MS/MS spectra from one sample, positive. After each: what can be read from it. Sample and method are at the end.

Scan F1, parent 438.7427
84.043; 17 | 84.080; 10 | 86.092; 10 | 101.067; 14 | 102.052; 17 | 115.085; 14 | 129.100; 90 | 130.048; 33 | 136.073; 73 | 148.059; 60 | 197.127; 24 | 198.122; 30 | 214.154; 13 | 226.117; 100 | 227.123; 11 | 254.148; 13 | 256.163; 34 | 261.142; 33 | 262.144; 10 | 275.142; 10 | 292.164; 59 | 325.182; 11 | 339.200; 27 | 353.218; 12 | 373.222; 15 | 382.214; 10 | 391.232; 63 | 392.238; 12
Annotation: By mass alone: 115.085 C5H11N2O+, 84.080 C5H10N+. No formula scored well. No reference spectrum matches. RT 3.4 min.

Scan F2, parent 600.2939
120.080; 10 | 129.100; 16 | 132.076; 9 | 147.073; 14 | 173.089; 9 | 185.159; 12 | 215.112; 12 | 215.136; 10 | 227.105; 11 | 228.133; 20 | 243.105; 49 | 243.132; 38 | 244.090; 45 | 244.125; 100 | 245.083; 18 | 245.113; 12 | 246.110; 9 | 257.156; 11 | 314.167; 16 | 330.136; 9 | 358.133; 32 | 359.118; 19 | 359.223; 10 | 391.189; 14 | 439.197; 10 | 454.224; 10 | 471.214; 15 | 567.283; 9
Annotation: By mass alone: 120.080 C8H10N+. No formula scored well. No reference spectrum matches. RT 3.4 min.

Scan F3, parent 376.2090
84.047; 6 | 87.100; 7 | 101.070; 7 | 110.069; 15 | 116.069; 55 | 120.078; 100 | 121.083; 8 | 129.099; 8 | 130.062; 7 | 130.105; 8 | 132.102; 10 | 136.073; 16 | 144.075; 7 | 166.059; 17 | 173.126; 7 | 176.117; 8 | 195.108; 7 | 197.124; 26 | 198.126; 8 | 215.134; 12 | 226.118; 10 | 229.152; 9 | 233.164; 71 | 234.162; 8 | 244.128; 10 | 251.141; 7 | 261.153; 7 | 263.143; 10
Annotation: By mass alone: 132.102 C6H14NO2+, 116.069 C5H10NO2+, 101.070 C4H9N2O+. No formula scored well. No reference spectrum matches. RT 3.4 min.

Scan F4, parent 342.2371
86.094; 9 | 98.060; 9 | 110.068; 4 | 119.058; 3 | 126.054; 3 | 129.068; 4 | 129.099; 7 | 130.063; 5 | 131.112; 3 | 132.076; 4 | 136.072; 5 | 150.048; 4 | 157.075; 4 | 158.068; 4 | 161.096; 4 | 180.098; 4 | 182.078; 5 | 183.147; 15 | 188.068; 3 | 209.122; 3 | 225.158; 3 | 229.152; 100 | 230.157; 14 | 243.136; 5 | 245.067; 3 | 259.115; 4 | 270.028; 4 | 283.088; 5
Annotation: [M+H]+ of C17H31N3O4; a weak lead is diprotin A, CCC(C)C(N)C(=O)N1CCCC1C(=O)NC(C(=O)O)C(C)CC or something close to it. Likely class: Carboxylic acids and derivatives. RT 3.4 min.
Possible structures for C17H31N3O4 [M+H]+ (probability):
  diprotin A, CCC(C)C(N)C(=O)N1CCCC1C(=O)NC(C(=O)O)C(C)CC, p=37%
  CCC(C)C(N)C(=O)N1CCC(C(=O)NC(C(=O)O)C(C)C)CC1, p=6%
  Ile-Pro-Leu, CCC(C)C(N)C(=O)N1CCCC1C(=O)NC(CC(C)C)C(=O)O, p=3%
  not listed, p=54%
Annotated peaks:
  m/z 229.152 C11H21N2O3+
  m/z 183.147 C10H19N2O+
  m/z 182.078 C9H12NO3+
  m/z 161.096 C11H13O+
  m/z 132.076 C4H10N3O2+
  m/z 130.063 C9H8N+
  m/z 98.060 C5H8NO+
  m/z 86.094 C5H12N+

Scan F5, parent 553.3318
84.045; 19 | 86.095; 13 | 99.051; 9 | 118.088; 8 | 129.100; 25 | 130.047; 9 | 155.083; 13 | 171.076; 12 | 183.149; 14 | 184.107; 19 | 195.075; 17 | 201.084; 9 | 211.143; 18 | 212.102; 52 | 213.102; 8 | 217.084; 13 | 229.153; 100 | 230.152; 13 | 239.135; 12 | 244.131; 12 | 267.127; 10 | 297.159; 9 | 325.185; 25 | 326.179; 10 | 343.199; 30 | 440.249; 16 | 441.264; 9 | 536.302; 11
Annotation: Losses from the precursor: NH3 to 536.302. By mass alone: 86.095 C5H12N+, 84.045 C4H6NO+. Possible markers: 84.045 (glutamate or glutamine fragment). No formula scored well. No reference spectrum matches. RT 3.4 min.

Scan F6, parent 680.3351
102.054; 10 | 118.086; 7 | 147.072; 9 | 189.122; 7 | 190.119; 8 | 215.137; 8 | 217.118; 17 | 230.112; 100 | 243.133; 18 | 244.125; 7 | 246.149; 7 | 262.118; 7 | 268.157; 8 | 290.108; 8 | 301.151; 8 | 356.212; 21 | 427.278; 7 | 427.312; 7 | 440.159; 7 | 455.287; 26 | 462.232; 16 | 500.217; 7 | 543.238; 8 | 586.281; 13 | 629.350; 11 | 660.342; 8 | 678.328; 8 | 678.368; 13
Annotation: By mass alone: 118.086 C5H12NO2+, 102.054 C4H8NO2+. No formula scored well. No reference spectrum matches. RT 3.4 min.

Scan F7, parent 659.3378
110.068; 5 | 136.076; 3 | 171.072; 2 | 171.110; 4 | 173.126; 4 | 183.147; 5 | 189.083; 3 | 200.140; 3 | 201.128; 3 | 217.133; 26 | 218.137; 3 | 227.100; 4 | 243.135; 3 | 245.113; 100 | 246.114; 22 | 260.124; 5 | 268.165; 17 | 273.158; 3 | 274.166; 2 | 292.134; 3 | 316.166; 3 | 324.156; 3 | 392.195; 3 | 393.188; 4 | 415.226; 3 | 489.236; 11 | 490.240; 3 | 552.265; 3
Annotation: [M+H]+ of C32H46N6O9; probably CC(NC(=O)C(N)C(C)C)C(=O)N1CCCC1C(=O)NC(Cc1ccccc1)C(=O)N1CCCC1C(=O)NC(CCC(=O)O)C(=O)O or a near isomer. Likely class: Carboxylic acids and derivatives. RT 3.5 min.
Possible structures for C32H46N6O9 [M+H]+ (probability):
  CC(NC(=O)C(N)C(C)C)C(=O)N1CCCC1C(=O)NC(Cc1ccccc1)C(=O)N1CCCC1C(=O)NC(CCC(=O)O)C(=O)O, p=77%
  not listed, p=23%
Annotated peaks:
  m/z 217.133 C13H17N2O+
  m/z 183.147 C10H19N2O+

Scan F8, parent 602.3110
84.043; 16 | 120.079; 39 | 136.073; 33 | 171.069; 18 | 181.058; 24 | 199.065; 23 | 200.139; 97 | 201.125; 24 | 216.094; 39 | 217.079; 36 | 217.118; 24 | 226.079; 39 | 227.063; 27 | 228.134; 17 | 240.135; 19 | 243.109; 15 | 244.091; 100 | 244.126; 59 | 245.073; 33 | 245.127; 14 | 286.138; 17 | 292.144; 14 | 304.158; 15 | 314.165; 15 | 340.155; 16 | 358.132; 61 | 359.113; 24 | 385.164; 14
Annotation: Likely formula C25H43N7O10 ([M+H]+, ion C25H44N7O10+). RT 3.5 min.
Possible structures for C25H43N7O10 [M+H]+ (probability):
  CC(C)CC(NC(=O)C(CC(C)C)NC(=O)C(CC(N)=O)NC(=O)C(CCC(=O)O)NC(=O)C(N)CC(N)=O)C(=O)O, p=12%
  not listed, p=88%
Annotated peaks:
  m/z 358.132 C13H20N5O7+
  m/z 304.158 C11H22N5O5+
  m/z 292.144 C18H18N3O+
  m/z 243.109 C14H15N2O2+
  m/z 240.135 C16H18NO+
  m/z 226.079 C9H12N3O4+
  m/z 201.125 C14H17O+
  m/z 181.058 C8H9N2O3+
  m/z 136.073 C8H10NO+
  m/z 120.079 C8H10N+
  m/z 84.043 C4H6NO+

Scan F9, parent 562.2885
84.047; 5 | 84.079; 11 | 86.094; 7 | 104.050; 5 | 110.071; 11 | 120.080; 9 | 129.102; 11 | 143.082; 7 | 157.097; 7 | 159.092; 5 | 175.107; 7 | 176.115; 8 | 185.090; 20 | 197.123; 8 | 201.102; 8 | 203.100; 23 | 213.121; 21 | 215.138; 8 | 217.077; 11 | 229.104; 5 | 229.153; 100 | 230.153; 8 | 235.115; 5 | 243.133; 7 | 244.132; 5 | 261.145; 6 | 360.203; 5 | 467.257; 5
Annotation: Likely formula C24H43N5O8S ([M+H]+, ion C24H44N5O8S+). A better scan would help confirm this. RT 3.5 min.
Annotated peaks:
  m/z 261.145 C16H21O3+
  m/z 243.133 C11H19N2O4+
  m/z 229.153 C11H21N2O3+
  m/z 215.138 C10H19N2O3+
  m/z 213.121 C10H17N2O3+
  m/z 203.100 C8H15N2O4+
  m/z 197.123 C5H17N4O4+
  m/z 185.090 C8H13N2O3+
  m/z 176.115 C10H14N3+
  m/z 175.107 C7H15N2O3+
  m/z 159.092 C7H15N2S+
  m/z 157.097 C7H13N2O2+
  m/z 143.082 C11H11+
  m/z 129.102 C6H13N2O+
  m/z 120.080 C8H10N+
  m/z 110.071 C5H8N3+
  m/z 104.050 C7H6N+
  m/z 86.094 C5H12N+
  m/z 84.079 C5H10N+

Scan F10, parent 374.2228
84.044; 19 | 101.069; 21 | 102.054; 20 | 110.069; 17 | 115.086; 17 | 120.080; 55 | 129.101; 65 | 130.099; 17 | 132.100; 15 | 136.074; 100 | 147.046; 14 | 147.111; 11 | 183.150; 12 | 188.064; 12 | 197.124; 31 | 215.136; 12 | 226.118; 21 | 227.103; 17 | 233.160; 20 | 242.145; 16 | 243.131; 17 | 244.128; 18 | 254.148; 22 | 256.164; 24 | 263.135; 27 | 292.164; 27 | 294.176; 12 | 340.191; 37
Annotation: By mass alone: 120.080 C8H10N+, 115.086 C5H11N2O+, 102.054 C4H8NO2+, 101.069 C4H9N2O+, 84.044 C4H6NO+. Possible markers: 120.080 (phenylalanine immonium), 84.044 (glutamate or glutamine fragment). No formula scored well. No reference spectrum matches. RT 3.5 min.

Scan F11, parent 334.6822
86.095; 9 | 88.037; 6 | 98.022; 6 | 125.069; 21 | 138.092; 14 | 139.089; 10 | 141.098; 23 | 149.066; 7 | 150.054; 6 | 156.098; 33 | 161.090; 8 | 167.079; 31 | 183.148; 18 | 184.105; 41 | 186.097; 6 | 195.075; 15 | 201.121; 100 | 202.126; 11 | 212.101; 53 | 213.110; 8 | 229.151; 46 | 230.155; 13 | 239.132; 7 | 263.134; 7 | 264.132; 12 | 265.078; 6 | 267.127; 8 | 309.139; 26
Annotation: By mass alone: 88.037 C3H6NO2+, 86.095 C5H12N+. No formula scored well. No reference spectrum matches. RT 3.5 min.

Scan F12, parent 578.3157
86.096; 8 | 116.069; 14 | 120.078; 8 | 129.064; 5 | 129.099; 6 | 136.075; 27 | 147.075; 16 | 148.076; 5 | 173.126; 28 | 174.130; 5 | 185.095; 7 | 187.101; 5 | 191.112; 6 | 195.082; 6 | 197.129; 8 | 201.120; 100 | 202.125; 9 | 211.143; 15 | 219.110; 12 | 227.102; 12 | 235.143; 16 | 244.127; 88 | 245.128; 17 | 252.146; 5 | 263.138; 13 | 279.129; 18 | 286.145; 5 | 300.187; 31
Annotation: Likely formula C28H43N5O8 ([M+H]+, ion C28H44N5O8+). RT 3.6 min.
Annotated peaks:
  m/z 286.145 C10H24NO8+
  m/z 252.146 C16H18N3+
  m/z 244.127 C10H18N3O4+
  m/z 235.143 C13H19N2O2+
  m/z 227.102 C10H15N2O4+
  m/z 219.110 C12H15N2O2+
  m/z 211.143 C11H19N2O2+
  m/z 197.129 C15H17+
  m/z 191.112 C6H15N4O3+
  m/z 185.095 C13H13O+
  m/z 173.126 C8H17N2O2+
  m/z 147.075 C5H11N2O3+
  m/z 136.075 C8H10NO+
  m/z 129.064 C5H9N2O2+
  m/z 120.078 C8H10N+
  m/z 116.069 C5H10NO2+
  m/z 86.096 C5H12N+

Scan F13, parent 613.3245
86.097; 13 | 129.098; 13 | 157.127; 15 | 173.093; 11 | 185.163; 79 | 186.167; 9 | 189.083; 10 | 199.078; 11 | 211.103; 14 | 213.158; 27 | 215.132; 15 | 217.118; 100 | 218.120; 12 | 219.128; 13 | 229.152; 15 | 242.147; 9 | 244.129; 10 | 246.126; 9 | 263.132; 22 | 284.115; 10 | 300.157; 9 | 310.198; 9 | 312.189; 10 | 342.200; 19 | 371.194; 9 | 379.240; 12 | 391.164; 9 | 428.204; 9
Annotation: By mass alone: 86.097 C5H12N+. No formula scored well. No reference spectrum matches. RT 3.6 min.

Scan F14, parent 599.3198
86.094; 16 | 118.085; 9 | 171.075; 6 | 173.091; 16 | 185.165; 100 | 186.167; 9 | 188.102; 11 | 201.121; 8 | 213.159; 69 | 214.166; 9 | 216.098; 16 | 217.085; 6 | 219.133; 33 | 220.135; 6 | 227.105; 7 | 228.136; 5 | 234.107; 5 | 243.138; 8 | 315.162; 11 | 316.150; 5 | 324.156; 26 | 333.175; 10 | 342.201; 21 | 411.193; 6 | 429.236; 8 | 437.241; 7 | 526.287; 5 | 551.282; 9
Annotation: By mass alone: 118.085 C5H12NO2+, 86.094 C5H12N+. Possible markers: 86.094 (leucine or isoleucine immonium). No formula scored well. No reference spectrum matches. RT 3.6 min.

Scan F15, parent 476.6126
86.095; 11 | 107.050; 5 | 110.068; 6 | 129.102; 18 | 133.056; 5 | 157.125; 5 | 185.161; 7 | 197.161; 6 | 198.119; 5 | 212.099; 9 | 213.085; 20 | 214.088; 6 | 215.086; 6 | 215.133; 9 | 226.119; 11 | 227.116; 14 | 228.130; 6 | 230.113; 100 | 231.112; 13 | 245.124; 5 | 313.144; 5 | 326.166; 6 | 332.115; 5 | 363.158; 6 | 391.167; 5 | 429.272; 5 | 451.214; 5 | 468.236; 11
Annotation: By mass alone: 129.102 C6H13N2O+, 86.095 C5H12N+. No formula scored well. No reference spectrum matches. RT 3.7 min.

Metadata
Organism: Mus musculus
Instrument: maXis
Preparation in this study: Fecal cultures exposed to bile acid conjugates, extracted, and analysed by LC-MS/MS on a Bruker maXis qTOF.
Run details: material: fecal culture; method: LC-MS maXis; dose: 50 uM; treatment: Phe-conjugated bile acid
Dataset: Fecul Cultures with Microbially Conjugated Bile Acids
Keywords: Bile acid
